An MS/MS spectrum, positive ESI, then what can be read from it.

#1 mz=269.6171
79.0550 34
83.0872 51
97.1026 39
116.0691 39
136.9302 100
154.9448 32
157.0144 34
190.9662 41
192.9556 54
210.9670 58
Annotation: Unknown. Retention time: 7.7 min.

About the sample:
Species: Mus musculus
Mass spectrometer: maXis 4G
Preparation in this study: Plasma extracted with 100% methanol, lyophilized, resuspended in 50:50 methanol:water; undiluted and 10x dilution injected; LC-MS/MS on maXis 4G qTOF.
This injection: material: peripheral blood plasma; extract: methanol; dose: undiluted; setting: germ-free
Title: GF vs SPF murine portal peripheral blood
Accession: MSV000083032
